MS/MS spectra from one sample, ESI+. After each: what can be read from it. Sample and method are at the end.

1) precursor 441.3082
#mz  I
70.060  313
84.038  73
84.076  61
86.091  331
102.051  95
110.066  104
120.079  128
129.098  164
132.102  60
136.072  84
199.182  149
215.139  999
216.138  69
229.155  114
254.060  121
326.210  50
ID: Ion C22H41N4O5+, likely [M+H]+ of C22H40N4O5; structure open. Class: Polypeptides. A better scan would help confirm this. Confidence 0.90. RT = 3.9 min.
Chance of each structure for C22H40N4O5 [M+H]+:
  CCC(C)C(NC(=O)C(N)CC(C)C)C(=O)N1CCCC1C(=O)NC(C(=O)O)C(C)C (in silico) (0.04)
  CC(C)CC(N)C(=O)NC(CC(C)C)C(=O)N1CCCC1C(=O)NC(C(=O)O)C(C)C (in silico) (0.04)
  CCC(C)C(N)C(=O)NC(C(=O)N1CCCC1C(=O)NC(C(=O)O)C(C)C)C(C)CC (in silico) (0.03)
  not listed (0.89)
Fragment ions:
  229.155 C11H21N2O3+
  216.138 C14H18NO+
  215.139 C10H19N2O3+
  199.182 C11H23N2O+
  136.072 C3H10N3O3+
  132.102 C6H14NO2+

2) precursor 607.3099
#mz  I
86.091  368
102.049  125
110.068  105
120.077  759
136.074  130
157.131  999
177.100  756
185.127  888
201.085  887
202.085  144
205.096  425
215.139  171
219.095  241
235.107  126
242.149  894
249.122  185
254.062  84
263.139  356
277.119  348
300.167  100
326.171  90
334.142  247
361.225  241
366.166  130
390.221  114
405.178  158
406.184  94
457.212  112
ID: Ion C28H43N6O9+, likely [M+H]+ of C28H42N6O9; structure open. Confidence 0.80. RT = 3.9 min.
Chance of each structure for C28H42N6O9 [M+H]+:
  CC(C)CC(NC(=O)C(C)N)C(=O)NCC(=O)NC(Cc1ccccc1)C(=O)NC(CCC(=O)O)C(=O)NC(C)C(=O)O (in silico) (0.11)
  not listed (0.89)
Fragment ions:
  405.178 C19H25N4O6+
  390.221 C12H32N5O9+
  366.166 C17H24N3O6+
  326.171 C15H24N3O5+
  263.139 C14H19N2O3+
  242.149 C11H20N3O3+
  235.107 C12H15N2O3+
  215.139 C10H19N2O3+
  205.096 C11H13N2O2+
  201.085 C6H11N5O3+•

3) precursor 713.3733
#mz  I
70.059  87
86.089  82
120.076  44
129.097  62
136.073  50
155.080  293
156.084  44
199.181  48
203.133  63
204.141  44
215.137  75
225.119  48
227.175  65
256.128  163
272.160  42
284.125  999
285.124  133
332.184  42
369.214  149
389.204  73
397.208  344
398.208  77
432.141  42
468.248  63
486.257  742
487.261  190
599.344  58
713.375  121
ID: No confident formula. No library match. RT = 4.0 min

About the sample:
Sample origin: Homo sapiens
Mass spectrometer: maXis
Material: sputum
Clinical group: cystic fibrosis
Extract: ethyl acetate and methanol
Method: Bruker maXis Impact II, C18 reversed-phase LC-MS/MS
Project: Longitudinal CF Sputum Samples
Repository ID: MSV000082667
